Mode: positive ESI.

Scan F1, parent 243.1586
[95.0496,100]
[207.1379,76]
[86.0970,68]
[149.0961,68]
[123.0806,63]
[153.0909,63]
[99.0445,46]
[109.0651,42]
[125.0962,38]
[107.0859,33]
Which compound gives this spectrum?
Precursor loses 2 H2O to 207.1379. Low-mass fragments fit 125.0962 C8H13O+, 123.0806 C8H11O+, 109.0651 C7H9O+, 107.0859 C8H11+, 99.0445 C5H7O2+, 95.0496 C6H7O+, 86.0970 C5H12N+. Often a marker: 86.0970 (leucine or isoleucine immonium); isomers are possible. Eluted at 125 s.

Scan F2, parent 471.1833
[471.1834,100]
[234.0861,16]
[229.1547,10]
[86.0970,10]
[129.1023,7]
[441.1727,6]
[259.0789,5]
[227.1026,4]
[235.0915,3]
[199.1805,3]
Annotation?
Precursor loses CH2O to 441.1727. Low-mass fragments fit 129.1023 C6H13N2O+, 86.0970 C5H12N+. Ranked ion formulas (unconfirmed): C18H27N6O9+, score 0.14. Eluted at 125 s.

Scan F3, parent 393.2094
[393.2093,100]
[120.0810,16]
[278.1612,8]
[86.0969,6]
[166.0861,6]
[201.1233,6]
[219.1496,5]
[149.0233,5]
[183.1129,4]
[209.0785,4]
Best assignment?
Low-mass fragments fit 120.0810 C8H10N+, 86.0969 C5H12N+. Often a marker: 120.0810 (phenylalanine immonium), 86.0969 (leucine or isoleucine immonium); isomers are possible. Eluted at 127 s.

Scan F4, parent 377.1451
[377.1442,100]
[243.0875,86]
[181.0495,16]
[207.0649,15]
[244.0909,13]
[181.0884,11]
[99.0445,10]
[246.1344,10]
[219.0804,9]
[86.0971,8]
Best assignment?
[M+H]+ of C17H20N4O6, probably Riboflavin, Cc1cc2nc3c(=O)[nH]c(=O)nc-3n(CC(O)C(O)C(O)CO)c2cc1C. Class: Pteridines and derivatives. Eluted at 127 s.
Chance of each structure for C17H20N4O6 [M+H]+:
  Riboflavin, Cc1cc2nc3c(=O)[nH]c(=O)nc-3n(CC(O)C(O)C(O)CO)c2cc1C: 75%
  Cc1cc2nc3[nH]c(=O)n(CC(O)C(O)C(O)CO)c(=O)c3nc2cc1C: 5%
  Cc1cc2nc(-c3nnco3)c(=O)n(CC(O)C(O)C(O)CO)c2cc1C: 4%
  Cc1cccc2c1nc1c(=O)n(C)c(=O)nc-1n2CC(O)C(O)C(O)CO: 4%
  other: 12%
Peaks:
  377.1442 = precursor
  207.0649 = C11H11O4+
  181.0884 = C13H11N+•
  181.0495 = C9H9O4+
  99.0445 = C5H7O2+
  86.0971 = C5H12N+

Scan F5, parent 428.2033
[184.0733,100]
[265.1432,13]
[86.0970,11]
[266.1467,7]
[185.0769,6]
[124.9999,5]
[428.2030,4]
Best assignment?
Tentatively the lipid LPC 9:1;O2 (C17H34NO9P, [M+H]+). Eluted at 130 s.
Peaks:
  428.2030 = precursor
  265.1432 = C15H21O4+
  184.0733 = C5H15NO4P+
  124.9999 = C2H6O4P+
  86.0970 = C5H12N+

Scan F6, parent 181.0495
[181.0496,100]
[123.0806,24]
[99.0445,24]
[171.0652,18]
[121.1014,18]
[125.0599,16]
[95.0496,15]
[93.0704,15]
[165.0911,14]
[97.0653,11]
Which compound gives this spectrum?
Composition C9H9O4+; not identified further. Eluted at 131 s.

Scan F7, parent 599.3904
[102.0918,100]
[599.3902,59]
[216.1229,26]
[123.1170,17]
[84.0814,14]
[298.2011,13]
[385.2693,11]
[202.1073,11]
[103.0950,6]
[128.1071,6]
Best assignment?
Low-mass fragments fit 128.1071 C7H14NO+, 123.1170 C9H15+, 102.0918 C5H12NO+, 84.0814 C5H10N+. Ranked ion formulas (unconfirmed): C31H55N2O9+, score 0.46. Eluted at 133 s.

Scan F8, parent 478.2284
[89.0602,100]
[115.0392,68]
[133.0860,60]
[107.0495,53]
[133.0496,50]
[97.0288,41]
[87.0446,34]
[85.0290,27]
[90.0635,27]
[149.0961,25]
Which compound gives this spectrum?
[M+NH4]+ of C21H32O11; probably CC(CCc1ccc(O)cc1)OC1OC(COC2OCC(O)(CO)C2O)C(O)C(O)C1O or a near isomer. Eluted at 134 s.
Chance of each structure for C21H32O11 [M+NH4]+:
  CC(CCc1ccc(O)cc1)OC1OC(COC2OCC(O)(CO)C2O)C(O)C(O)C1O: 21%
  other: 79%
Peaks:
  149.0961 = C10H13O+
  133.0860 = C6H13O3+
  133.0496 = C5H9O4+
  115.0392 = C5H7O3+
  107.0495 = C7H7O+
  97.0288 = C5H5O2+
  89.0602 = C4H9O2+
  87.0446 = C4H7O2+
  85.0290 = C4H5O2+

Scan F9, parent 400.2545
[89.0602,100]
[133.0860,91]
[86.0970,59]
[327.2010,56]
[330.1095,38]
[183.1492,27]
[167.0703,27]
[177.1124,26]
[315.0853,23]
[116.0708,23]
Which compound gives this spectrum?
Composition C17H38NO9+; not identified further. This scan alone may not settle the call. Eluted at 134 s.
Peaks:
  327.2010 = C14H31O8+ (C3H7NO lost)
  177.1124 = C8H17O4+
  167.0703 = C9H11O3+
  133.0860 = C6H13O3+
  89.0602 = C4H9O2+

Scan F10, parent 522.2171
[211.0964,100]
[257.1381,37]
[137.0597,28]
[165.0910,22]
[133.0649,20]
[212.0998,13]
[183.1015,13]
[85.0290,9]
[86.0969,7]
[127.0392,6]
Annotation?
Likely formula C22H32O13 ([M+NH4]+, ion C22H36NO13+). Eluted at 134 s.
Peaks:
  257.1381 = C13H21O5+
  211.0964 = C11H15O4+
  183.1015 = C10H15O3+
  165.0910 = C10H13O2+
  137.0597 = C8H9O2+
  133.0649 = C9H9O+
  127.0392 = C6H7O3+
  85.0290 = C4H5O2+

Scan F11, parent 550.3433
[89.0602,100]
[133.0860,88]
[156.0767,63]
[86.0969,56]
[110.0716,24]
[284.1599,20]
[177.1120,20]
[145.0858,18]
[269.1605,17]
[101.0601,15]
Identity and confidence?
Ion formula probably C23H52NO13+. Eluted at 135 s.
Peaks:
  269.1605 = C11H25O7+
  177.1120 = C8H17O4+
  145.0858 = C7H13O3+
  133.0860 = C6H13O3+
  101.0601 = C5H9O2+
  89.0602 = C4H9O2+

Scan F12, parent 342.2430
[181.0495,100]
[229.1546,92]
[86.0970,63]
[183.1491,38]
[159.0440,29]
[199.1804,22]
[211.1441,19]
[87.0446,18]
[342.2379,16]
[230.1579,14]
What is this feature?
Low-mass fragments fit 87.0446 C4H7O2+, 86.0970 C5H12N+. Often a marker: 86.0970 (leucine or isoleucine immonium); isomers are possible. Eluted at 135 s.

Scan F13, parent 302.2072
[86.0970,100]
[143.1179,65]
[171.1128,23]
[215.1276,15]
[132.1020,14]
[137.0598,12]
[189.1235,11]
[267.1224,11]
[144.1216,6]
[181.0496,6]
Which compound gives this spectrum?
Ion formula probably C14H28N3O4+. Eluted at 136 s.
Peaks:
  215.1276 = C11H19O4+ (C3H9N3 lost)
  189.1235 = C8H17N2O3+
  171.1128 = C8H15N2O2+
  143.1179 = C7H15N2O+
  137.0598 = C8H9O2+
  132.1020 = C6H14NO2+
  86.0970 = C5H12N+

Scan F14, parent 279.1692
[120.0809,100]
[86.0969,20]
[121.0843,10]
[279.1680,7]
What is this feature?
Tentatively H-Phe-Leu-OH, CC(C)CC(NC(=O)C(N)Cc1ccccc1)C(=O)O or a related isomer (C15H22N2O3, [M+H]+). Class: Carboxylic acids and derivatives. Eluted at 137 s.
Peaks:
  279.1680 = precursor
  120.0809 = C8H10N+
  86.0969 = C5H12N+

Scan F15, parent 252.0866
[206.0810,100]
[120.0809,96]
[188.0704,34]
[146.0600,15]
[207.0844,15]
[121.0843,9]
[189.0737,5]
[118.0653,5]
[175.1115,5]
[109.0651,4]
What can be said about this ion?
[M+H]+ of C12H13NO5, probably n-carboxyacetyl-d-phenylalanine, O=C(O)CC(=O)NC(Cc1ccccc1)C(=O)O. Class: Carboxylic acids and derivatives. Eluted at 137 s.
Chance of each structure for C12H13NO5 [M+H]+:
  n-carboxyacetyl-d-phenylalanine, O=C(O)CC(=O)NC(Cc1ccccc1)C(=O)O: 72%
  other: 28%
Peaks:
  206.0810 = C11H12NO3+ (CH2O2 lost)
  188.0704 = C11H10NO2+ (CH2O2 + H2O lost)
  146.0600 = C9H8NO+
  120.0809 = C8H10N+ phenylalanine immonium
  118.0653 = C8H8N+
  109.0651 = C7H9O+

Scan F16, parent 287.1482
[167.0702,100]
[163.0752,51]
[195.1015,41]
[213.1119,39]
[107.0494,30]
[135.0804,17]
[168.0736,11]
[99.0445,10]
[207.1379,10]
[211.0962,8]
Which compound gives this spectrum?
Likely formula C14H22O6 ([M+H]+, ion C14H23O6+). Eluted at 137 s.
Chance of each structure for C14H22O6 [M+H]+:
  COc1cc(CCCO)cc(OC)c1OC(CO)CO: 14%
  other: 86%
Peaks:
  213.1119 = C11H17O4+ (C3H6O2 lost)
  211.0962 = C11H15O4+ (C3H8O2 lost)
  207.1379 = C13H19O2+ (CH4O4 lost)
  195.1015 = C11H15O3+ (C3H8O3 lost)
  167.0702 = C9H11O3+
  135.0804 = C9H11O+
  107.0494 = C7H7O+
  99.0445 = C5H7O2+

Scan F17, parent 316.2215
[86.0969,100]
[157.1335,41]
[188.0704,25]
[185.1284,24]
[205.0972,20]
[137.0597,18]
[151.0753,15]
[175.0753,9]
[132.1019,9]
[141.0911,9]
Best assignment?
Ion formula probably C15H30N3O4+. This scan alone may not settle the call. Eluted at 138 s.
Peaks:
  185.1284 = C9H17N2O2+
  157.1335 = C8H17N2O+
  151.0753 = C9H11O2+
  141.0911 = C8H13O2+
  137.0597 = C8H9O2+
  132.1019 = C6H14NO2+
  86.0969 = C5H12N+

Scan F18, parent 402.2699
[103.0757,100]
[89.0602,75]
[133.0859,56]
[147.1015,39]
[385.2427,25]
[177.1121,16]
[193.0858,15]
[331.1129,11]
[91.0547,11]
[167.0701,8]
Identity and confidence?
[M+NH4]+ of C17H36O9, probably COCCOCCOCCOCCOCCOCCOCCOCCO. Class: Organooxygen compounds. Eluted at 140 s.
Chance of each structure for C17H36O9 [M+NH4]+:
  COCCOCCOCCOCCOCCOCCOCCOCCO: 75%
  other: 25%
Peaks:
  385.2427 = C17H37O9+ (NH3 lost)
  193.0858 = C11H13O3+
  177.1121 = C8H17O4+
  167.0701 = C9H11O3+
  147.1015 = C7H15O3+ (*CCOCCOCCOC)
  133.0859 = C6H13O3+
  103.0757 = C5H11O2+ (*CCOCCOC)
  91.0547 = C7H7+
  89.0602 = C4H9O2+

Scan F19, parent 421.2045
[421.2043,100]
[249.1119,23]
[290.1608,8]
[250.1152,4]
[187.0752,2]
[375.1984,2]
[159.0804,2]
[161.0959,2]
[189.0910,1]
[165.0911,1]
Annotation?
Likely formula C17H34O10 ([M+Na]+, ion C17H34NaO10+). This ion alone may not settle the call. Eluted at 141 s.
Peaks:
  421.2043 = precursor
  375.1984 = C16H32NaO8+ (CH2O2 lost)
  249.1119 = C14H17O4+
  189.0910 = C12H13O2+
  187.0752 = C12H11O2+
  165.0911 = C10H13O2+
  161.0959 = C11H13O+
  159.0804 = C11H11O+

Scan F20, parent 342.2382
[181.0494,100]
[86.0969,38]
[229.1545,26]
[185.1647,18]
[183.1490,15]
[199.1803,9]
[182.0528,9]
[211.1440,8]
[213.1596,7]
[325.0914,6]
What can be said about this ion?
Ion formula probably C17H32N3O4+. Eluted at 141 s.
Chance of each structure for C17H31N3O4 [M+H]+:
  Leu-Pro-Ile, CCC(C)C(NC(=O)C1CCCN1C(=O)C(N)CC(C)C)C(=O)O: 7%
  Leu-Leu-Pro, CC(C)CC(N)C(=O)NC(CC(C)C)C(=O)N1CCCC1C(=O)O: 6%
  Leu-Ile-Pro, CCC(C)C(NC(=O)C(N)CC(C)C)C(=O)N1CCCC1C(=O)O: 6%
  Ile-Ile-Pro, CCC(C)C(N)C(=O)NC(C(=O)N1CCCC1C(=O)O)C(C)CC: 6%
  diprotin A, CCC(C)C(N)C(=O)N1CCCC1C(=O)NC(C(=O)O)C(C)CC: 5%
  other: 70%
Peaks:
  229.1545 = C11H21N2O3+
  213.1596 = C11H21N2O2+
  211.1440 = C11H19N2O2+
  199.1803 = C11H23N2O+
  185.1647 = C10H21N2O+
  183.1490 = C10H19N2O+
  181.0494 = C9H9O4+
  86.0969 = C5H12N+

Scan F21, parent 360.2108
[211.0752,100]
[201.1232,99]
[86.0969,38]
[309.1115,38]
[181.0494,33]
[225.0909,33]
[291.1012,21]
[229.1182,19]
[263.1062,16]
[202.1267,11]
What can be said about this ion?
Low-mass fragments fit 86.0969 C5H12N+. Often a marker: 86.0969 (leucine or isoleucine immonium); isomers are possible. Eluted at 144 s.

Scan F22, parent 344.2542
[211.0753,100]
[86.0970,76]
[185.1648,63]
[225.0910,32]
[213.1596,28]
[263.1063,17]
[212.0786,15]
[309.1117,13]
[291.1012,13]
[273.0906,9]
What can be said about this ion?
Ion formula probably C17H34N3O4+. Some main peaks are unassigned, so the spectrum may be mixed. Eluted at 146 s.

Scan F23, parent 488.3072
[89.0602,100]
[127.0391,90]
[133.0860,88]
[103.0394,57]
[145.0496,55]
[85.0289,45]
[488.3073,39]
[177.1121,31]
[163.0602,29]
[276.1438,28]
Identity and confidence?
Composition C21H46NO11+; not identified further. This scan alone may not settle the call. Eluted at 148 s.
Peaks:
  488.3073 = precursor
  177.1121 = C8H17O4+
  163.0602 = C6H11O5+
  145.0496 = C6H9O4+
  133.0860 = C6H13O3+
  127.0391 = C6H7O3+
  103.0394 = C4H7O3+
  89.0602 = C4H9O2+
  85.0289 = C4H5O2+

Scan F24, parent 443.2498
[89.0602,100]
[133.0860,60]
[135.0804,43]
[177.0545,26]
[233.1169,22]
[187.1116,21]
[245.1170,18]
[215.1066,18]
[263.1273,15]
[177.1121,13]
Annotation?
Low-mass fragments fit 135.0804 C9H11O+, 133.0860 C6H13O3+, 89.0602 C4H9O2+. Often a marker: 133.0860 (polyethylene glycol unit), 89.0602 (polyethylene glycol unit); isomers are possible. Ranked ion formulas (unconfirmed): C20H35N4O7+, score 0.19. Eluted at 148 s.

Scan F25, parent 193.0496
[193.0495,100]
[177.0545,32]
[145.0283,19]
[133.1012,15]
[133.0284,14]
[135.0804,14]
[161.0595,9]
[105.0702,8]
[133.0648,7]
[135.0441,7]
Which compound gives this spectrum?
Composition C10H9O4+; not identified further. Eluted at 148 s.

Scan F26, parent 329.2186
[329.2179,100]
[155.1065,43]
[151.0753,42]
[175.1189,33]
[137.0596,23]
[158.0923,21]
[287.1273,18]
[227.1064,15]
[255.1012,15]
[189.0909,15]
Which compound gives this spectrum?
Likely formula C15H28N4O4 ([M+H]+, ion C15H29N4O4+). Class: Carboxylic acids and derivatives. This scan alone may not settle the call. Eluted at 151 s.
Peaks:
  329.2179 = precursor
  189.0909 = C12H13O2+
  175.1189 = C6H15N4O2+
  158.0923 = C6H12N3O2+
  155.1065 = C9H15O2+
  151.0753 = C9H11O2+
  137.0596 = C8H9O2+

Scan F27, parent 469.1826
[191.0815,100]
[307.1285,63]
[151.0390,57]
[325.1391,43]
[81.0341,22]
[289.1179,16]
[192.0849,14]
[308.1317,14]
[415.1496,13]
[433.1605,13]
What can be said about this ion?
Ranked ion formulas (unconfirmed): C22H33N2O5S2+, score 0.56. The first would be C22H32N2O5S2 as [M+H]+. Assuming C22H33N2O5S2+: fragment formulas: 433.1605 C22H29N2O3S2+, 415.1496 C22H27N2O2S2+, 307.1285 C15H19N2O5+, 289.1179 C15H17N2O4+, 191.0815 C10H11N2O2+, 151.0390 C8H7O3+, 81.0341 C5H5O+. Eluted at 152 s.

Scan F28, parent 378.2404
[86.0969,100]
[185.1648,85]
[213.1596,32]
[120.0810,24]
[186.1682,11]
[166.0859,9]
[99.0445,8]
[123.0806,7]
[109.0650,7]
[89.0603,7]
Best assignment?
Tentatively Ile-Val-Phe, CCC(C)C(N)C(=O)NC(C(=O)NC(Cc1ccccc1)C(=O)O)C(C)C or a related isomer (C20H31N3O4, [M+H]+). Class: Polypeptides. Eluted at 156 s.
Chance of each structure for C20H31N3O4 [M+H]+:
  Ile-Val-Phe, CCC(C)C(N)C(=O)NC(C(=O)NC(Cc1ccccc1)C(=O)O)C(C)C: 12%
  Leu-Val-Phe, CC(C)CC(N)C(=O)NC(C(=O)NC(Cc1ccccc1)C(=O)O)C(C)C: 10%
  Val-Leu-Phe, CC(C)CC(NC(=O)C(N)C(C)C)C(=O)NC(Cc1ccccc1)C(=O)O: 7%
  Val-Ile-Phe, CCC(C)C(NC(=O)C(N)C(C)C)C(=O)NC(Cc1ccccc1)C(=O)O: 6%
  other: 65%
Peaks:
  213.1596 = C11H21N2O2+
  185.1648 = C10H21N2O+
  166.0859 = C9H12NO2+
  123.0806 = C8H11O+
  120.0810 = C8H10N+
  109.0650 = C7H9O+
  99.0445 = C5H7O2+
  86.0969 = C5H12N+

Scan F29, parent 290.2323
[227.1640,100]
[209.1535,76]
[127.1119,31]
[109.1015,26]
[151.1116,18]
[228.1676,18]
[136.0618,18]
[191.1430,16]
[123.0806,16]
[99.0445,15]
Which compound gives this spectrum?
Likely formula C15H28O4 ([M+NH4]+, ion C15H32NO4+). Eluted at 157 s.
Peaks:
  227.1640 = C13H23O3+ (C2H9NO lost)
  209.1535 = C13H21O2+ (C2H11NO2 lost)
  191.1430 = C13H19O+ (C2H13NO3 lost)
  151.1116 = C10H15O+
  127.1119 = C8H15O+
  123.0806 = C8H11O+
  109.1015 = C8H13+
  99.0445 = C5H7O2+

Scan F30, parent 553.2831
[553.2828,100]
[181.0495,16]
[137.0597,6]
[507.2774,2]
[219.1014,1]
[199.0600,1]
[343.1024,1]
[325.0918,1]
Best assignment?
Ion formula probably C23H46NaO13+. This ion alone may not settle the call. Eluted at 158 s.
Peaks:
  553.2828 = precursor
  507.2774 = C22H44NaO11+ (CH2O2 lost)
  219.1014 = C13H15O3+
  199.0600 = C9H11O5+
  181.0495 = C9H9O4+
  137.0597 = C8H9O2+

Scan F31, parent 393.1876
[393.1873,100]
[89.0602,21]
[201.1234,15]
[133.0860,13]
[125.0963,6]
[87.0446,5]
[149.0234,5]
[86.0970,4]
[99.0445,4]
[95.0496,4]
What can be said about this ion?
Low-mass fragments fit 133.0860 C6H13O3+, 125.0963 C8H13O+, 99.0445 C5H7O2+, 95.0496 C6H7O+, 89.0602 C4H9O2+, 87.0446 C4H7O2+, 86.0970 C5H12N+. Often a marker: 133.0860 (polyethylene glycol unit), 89.0602 (polyethylene glycol unit), 86.0970 (leucine or isoleucine immonium); isomers are possible. Ranked ion formulas (unconfirmed): C16H29N2O9+, score 0.20. Eluted at 160 s.

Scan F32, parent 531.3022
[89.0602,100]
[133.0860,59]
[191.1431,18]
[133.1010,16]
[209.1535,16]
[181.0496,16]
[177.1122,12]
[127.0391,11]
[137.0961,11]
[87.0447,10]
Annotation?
Likely formula C23H46O13 ([M+H]+, ion C23H47O13+). Eluted at 160 s.
Chance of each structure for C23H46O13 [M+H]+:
  O=C(O)CCOCCOCCOCCOCCOCCOCCOCCOCCOCCOCCO: 10%
  COC(=O)COCCOCCOCCOCCOCCOCCOCCOCCOCCOCCO: 5%
  other: 85%
Peaks:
  209.1535 = C13H21O2+
  191.1431 = C13H19O+
  181.0496 = C9H9O4+
  177.1122 = C8H17O4+
  137.0961 = C9H13O+
  133.1010 = C10H13+
  133.0860 = C6H13O3+
  127.0391 = C6H7O3+
  89.0602 = C4H9O2+
  87.0447 = C4H7O2+

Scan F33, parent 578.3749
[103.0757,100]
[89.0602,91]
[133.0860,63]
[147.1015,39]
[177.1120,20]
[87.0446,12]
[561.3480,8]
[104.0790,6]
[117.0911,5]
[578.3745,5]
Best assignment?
[M+NH4]+ of C25H52O13, probably COCCOCCOCCOCCOCCOCCOCCOCCOCCOCCOCCOCCO. Class: Organooxygen compounds. Eluted at 160 s.
Chance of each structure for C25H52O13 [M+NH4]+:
  COCCOCCOCCOCCOCCOCCOCCOCCOCCOCCOCCOCCO: 70%
  other: 30%
Peaks:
  578.3745 = precursor
  561.3480 = C25H53O13+ (NH3 lost)
  177.1120 = C8H17O4+
  147.1015 = C7H15O3+ (*CCOCCOCCOC)
  133.0860 = C6H13O3+
  117.0911 = C6H13O2+
  103.0757 = C5H11O2+ (*CCOCCOC)
  89.0602 = C4H9O2+
  87.0446 = C4H7O2+

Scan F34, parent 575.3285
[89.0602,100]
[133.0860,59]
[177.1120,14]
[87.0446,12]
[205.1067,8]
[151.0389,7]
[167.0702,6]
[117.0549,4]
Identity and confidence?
Ion formula probably C25H51O14+. This ion alone may not settle the call. Eluted at 162 s.
Peaks:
  205.1067 = C9H17O5+
  177.1120 = C8H17O4+
  167.0702 = C9H11O3+
  151.0389 = C8H7O3+
  133.0860 = C6H13O3+
  117.0549 = C5H9O3+
  89.0602 = C4H9O2+
  87.0446 = C4H7O2+

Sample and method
Listed for the study as a whole: Homo sapiens, environmental samples
Instrument: Orbitrap (Q-Exactive)
Study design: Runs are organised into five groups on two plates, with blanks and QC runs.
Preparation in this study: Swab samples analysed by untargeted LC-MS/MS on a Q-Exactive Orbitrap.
Material: swab
